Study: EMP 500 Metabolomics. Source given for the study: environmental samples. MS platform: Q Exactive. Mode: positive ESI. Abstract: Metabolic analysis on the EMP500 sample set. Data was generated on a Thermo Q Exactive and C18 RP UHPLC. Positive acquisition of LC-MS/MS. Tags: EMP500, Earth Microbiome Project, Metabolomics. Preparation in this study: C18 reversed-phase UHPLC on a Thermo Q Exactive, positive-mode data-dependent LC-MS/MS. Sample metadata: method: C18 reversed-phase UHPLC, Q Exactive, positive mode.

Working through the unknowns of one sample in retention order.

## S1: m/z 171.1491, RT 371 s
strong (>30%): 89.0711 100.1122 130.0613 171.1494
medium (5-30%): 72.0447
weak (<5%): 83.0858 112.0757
Ion C9H19N2O+, likely [M+H]+ of C9H18N2O; structure open.

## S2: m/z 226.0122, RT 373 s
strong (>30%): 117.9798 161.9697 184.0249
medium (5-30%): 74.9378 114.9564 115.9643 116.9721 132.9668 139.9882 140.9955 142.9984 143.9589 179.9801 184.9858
Likely inorganic or metal-containing ion. Confidence 0.80.

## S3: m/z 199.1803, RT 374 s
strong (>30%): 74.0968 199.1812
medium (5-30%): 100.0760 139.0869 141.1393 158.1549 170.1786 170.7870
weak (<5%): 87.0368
Ion C11H23N2O+, likely [M+H]+ of C11H22N2O; structure open. Confidence 0.85.
Possible structures for C11H22N2O [M+H]+ (probability): 3-cyclohexyl-1,1-diethylurea, CCN(CC)C(=O)NC1CCCCC1: 36%; none of these: 64%
Peak assignments: 74.0968 C4H12N+; 100.0760 C5H10NO+; 141.1393 C8H17N2+; 158.1549 C9H20NO+; 199.1812 C11H23N2O+ (precursor)

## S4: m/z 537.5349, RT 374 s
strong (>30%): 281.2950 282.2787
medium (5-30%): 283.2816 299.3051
[M+H]+ of C34H68N2O2; a weak lead is N-[2-(hexadecanoylamino)ethyl]hexadecanamide, CCCCCCCCCCCCCCCC(=O)NCCNC(=O)CCCCCCCCCCCCCCC or something close to it. Class: Fatty Acyls. Confidence 0.68.
Possible structures for C34H68N2O2 [M+H]+ (probability): N-[2-(hexadecanoylamino)ethyl]hexadecanamide, CCCCCCCCCCCCCCCC(=O)NCCNC(=O)CCCCCCCCCCCCCCC: 68%; none of these: 32%
Peak assignments: 281.2950 C18H37N2+; 282.2787 C18H36NO+; 299.3051 C18H39N2O+

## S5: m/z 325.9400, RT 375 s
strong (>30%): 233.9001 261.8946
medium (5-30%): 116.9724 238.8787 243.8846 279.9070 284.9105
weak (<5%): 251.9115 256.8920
Likely inorganic or metal-containing ion. Confidence 0.80.

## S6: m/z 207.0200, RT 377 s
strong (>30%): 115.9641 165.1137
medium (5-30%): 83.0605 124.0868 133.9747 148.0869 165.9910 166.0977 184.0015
No confident formula. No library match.

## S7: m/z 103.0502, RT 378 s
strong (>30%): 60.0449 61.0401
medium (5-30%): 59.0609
[M+H]+ of C3H6N2O2, probably Acetylurea, CC(=O)NC(N)=O. Confidence 0.80.
Possible structures for C3H6N2O2 [M+H]+ (probability): Acetylurea, CC(=O)NC(N)=O: 80%; none of these: 20%
Peak assignments: 59.0609 C2H7N2+; 60.0449 C2H6NO+

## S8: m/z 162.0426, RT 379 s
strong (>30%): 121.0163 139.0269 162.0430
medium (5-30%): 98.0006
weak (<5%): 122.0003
Reads as calcium adduct ion (CaC2H10N4O2+). Confidence 0.67.

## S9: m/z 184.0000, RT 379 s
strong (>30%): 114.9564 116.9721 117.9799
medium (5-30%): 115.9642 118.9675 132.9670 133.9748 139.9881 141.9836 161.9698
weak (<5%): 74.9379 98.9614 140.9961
Likely inorganic or metal-containing ion. Confidence 0.80.

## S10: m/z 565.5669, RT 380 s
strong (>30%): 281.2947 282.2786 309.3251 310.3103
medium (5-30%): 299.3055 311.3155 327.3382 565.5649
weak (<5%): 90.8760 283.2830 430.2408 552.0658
[M+H]+ of C36H72N2O2; probably N-[2-(hexadecanoylamino)ethyl]octadecanamide, CCCCCCCCCCCCCCCCCC(=O)NCCNC(=O)CCCCCCCCCCCCCCC or a near isomer. Class: Fatty Acyls. Confidence 0.73.
Possible structures for C36H72N2O2 [M+H]+ (probability): N-[2-(hexadecanoylamino)ethyl]octadecanamide, CCCCCCCCCCCCCCCCCC(=O)NCCNC(=O)CCCCCCCCCCCCCCC: 73%; none of these: 27%
Peak assignments: 281.2947 C18H37N2+; 282.2786 C18H36NO+; 299.3055 C18H39N2O+; 309.3251 C20H41N2+; 310.3103 C20H40NO+; 327.3382 C20H43N2O+; 565.5649 C36H73N2O2+ (precursor)

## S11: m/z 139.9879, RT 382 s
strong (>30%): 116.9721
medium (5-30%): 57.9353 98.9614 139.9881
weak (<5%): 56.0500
Likely inorganic or metal-containing ion. Confidence 0.80.

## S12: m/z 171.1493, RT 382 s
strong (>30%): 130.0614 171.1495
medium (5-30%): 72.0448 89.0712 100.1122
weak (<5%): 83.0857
Ion C9H19N2O+, likely [M+H]+ of C9H18N2O; structure open.

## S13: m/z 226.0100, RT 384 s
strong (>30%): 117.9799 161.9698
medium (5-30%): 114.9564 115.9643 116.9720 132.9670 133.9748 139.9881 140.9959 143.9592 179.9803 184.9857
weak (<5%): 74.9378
Likely inorganic or metal-containing ion. Confidence 0.80.

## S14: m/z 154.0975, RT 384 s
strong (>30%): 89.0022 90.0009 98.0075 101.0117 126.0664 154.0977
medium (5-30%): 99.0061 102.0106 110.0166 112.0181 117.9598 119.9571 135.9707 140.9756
Ion C7H12N3O+, likely [M+H]+ of C7H11N3O; structure open. Much of the strong signal is not assigned to this ion.

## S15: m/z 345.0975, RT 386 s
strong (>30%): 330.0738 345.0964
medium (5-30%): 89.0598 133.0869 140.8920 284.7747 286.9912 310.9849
Ion C18H17O7+, likely [M+H]+ of C18H16O7; structure open. Confidence 0.74.
Possible structures for C18H16O7 [M+H]+ (probability): Eupatilin, COc1ccc(-c2cc(=O)c3c(O)c(OC)c(O)cc3o2)cc1OC: 11%; Eupatorin, COc1ccc(-c2cc(=O)c3c(O)c(OC)c(OC)cc3o2)cc1O: 7%; Cirsilineol, COc1cc(-c2cc(=O)c3c(O)c(OC)c(OC)cc3o2)ccc1O: 6%; Pachypodol, COc1cc(O)c2c(=O)c(OC)c(-c3ccc(O)c(OC)c3)oc2c1: 3%; none of these: 73%
Peak assignments: 89.0598 C4H9O2+; 330.0738 C17H14O7+•; 345.0964 C18H17O7+ (precursor)

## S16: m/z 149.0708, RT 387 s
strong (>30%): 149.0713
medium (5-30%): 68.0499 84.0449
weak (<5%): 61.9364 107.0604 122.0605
Ion C8H9N2O+, likely [M+H]+ of C8H8N2O; structure open. Confidence 0.89.
Possible structures for C8H8N2O [M+H]+ (probability): 7,8-dihydro-2,6-naphthyridin-4-ol, Oc1cncc2c1C=NCC2: 20%; 1-pyrrol-1-yl-3H-pyrrol-2-one, O=C1CC=CN1n1cccc1: 9%; 3-(4-methyl-1,2-oxazol-3-yl)but-2-enenitrile, CC(=CC#N)c1nocc1C: 9%; none of these: 62%
Peak assignments: 68.0499 C4H6N+; 84.0449 C4H6NO+; 107.0604 C6H7N2+; 122.0605 C7H8NO+; 149.0713 C8H9N2O+ (precursor)

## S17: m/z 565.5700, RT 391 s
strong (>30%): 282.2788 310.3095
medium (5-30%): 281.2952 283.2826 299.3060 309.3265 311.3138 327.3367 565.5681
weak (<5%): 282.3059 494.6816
[M+H]+ of C36H72N2O2; probably N-[2-(hexadecanoylamino)ethyl]octadecanamide, CCCCCCCCCCCCCCCCCC(=O)NCCNC(=O)CCCCCCCCCCCCCCC or a near isomer. Confidence 0.73.
Possible structures for C36H72N2O2 [M+H]+ (probability): N-[2-(hexadecanoylamino)ethyl]octadecanamide, CCCCCCCCCCCCCCCCCC(=O)NCCNC(=O)CCCCCCCCCCCCCCC: 73%; none of these: 27%
Peak assignments: 281.2952 C18H37N2+; 282.2788 C18H36NO+; 299.3060 C18H39N2O+; 309.3265 C20H41N2+; 310.3095 C20H40NO+; 327.3367 C20H43N2O+; 565.5681 C36H73N2O2+ (precursor)

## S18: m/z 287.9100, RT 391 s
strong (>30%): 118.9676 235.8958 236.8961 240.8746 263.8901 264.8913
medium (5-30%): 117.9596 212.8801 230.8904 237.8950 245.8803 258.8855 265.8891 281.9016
Likely inorganic or metal-containing ion. Confidence 0.80.

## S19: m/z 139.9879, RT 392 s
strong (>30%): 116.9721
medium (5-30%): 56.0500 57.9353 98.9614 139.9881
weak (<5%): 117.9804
Likely inorganic or metal-containing ion. Confidence 0.80.

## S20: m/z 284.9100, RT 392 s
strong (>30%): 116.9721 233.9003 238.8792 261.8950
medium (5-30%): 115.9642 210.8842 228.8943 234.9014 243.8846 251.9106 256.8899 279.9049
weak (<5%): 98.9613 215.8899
Likely inorganic or metal-containing ion. Confidence 0.80.

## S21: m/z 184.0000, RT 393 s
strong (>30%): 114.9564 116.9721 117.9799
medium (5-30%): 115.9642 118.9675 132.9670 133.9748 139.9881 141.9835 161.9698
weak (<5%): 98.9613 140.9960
Likely inorganic or metal-containing ion. Confidence 0.80.

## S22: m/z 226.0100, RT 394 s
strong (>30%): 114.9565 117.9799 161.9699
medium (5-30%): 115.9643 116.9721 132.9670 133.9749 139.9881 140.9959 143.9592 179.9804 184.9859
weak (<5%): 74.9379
Likely inorganic or metal-containing ion. Confidence 0.80.

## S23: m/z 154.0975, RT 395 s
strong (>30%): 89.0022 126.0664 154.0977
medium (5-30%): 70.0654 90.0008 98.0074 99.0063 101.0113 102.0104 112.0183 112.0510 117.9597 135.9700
Ion C7H12N3O+, likely [M+H]+ of C7H11N3O; structure open.

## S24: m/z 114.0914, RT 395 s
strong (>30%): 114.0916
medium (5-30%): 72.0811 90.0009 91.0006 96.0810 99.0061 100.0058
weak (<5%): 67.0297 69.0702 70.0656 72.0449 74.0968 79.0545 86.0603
Ion C6H12NO+, likely [M+H]+ of C6H11NO; structure open.

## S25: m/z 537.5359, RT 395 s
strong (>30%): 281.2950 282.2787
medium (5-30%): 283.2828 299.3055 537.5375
[M+H]+ of C34H68N2O2; a weak lead is N-[2-(hexadecanoylamino)ethyl]hexadecanamide, CCCCCCCCCCCCCCCC(=O)NCCNC(=O)CCCCCCCCCCCCCCC or something close to it. Class: Fatty Acyls. Confidence 0.68.
Possible structures for C34H68N2O2 [M+H]+ (probability): N-[2-(hexadecanoylamino)ethyl]hexadecanamide, CCCCCCCCCCCCCCCC(=O)NCCNC(=O)CCCCCCCCCCCCCCC: 68%; none of these: 32%
Peak assignments: 281.2950 C18H37N2+; 282.2787 C18H36NO+; 299.3055 C18H39N2O+; 537.5375 C34H69N2O2+ (precursor)

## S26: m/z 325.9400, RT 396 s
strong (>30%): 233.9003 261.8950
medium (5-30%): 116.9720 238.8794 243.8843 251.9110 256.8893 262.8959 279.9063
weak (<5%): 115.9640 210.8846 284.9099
Likely inorganic or metal-containing ion. Confidence 0.80.

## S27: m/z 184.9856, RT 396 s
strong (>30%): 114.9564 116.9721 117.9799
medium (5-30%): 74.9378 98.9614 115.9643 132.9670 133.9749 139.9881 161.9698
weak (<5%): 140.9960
Likely inorganic or metal-containing ion. Confidence 0.80.

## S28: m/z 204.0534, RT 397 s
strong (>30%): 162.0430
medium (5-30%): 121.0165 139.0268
Ion C8H11KN3O+, likely [M+K]+ of C8H11N3O; structure open. This ion alone may not settle the call. Confidence 0.88.
Peak assignments: 121.0165 C4H6KN2+; 139.0268 C4H8KN2O+; 162.0430 C6H9KN3+

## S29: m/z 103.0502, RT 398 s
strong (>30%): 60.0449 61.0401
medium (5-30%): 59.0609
[M+H]+ of C3H6N2O2, probably Acetylurea, CC(=O)NC(N)=O. Confidence 0.80.
Possible structures for C3H6N2O2 [M+H]+ (probability): Acetylurea, CC(=O)NC(N)=O: 80%; none of these: 20%
Peak assignments: 59.0609 C2H7N2+; 60.0449 C2H6NO+
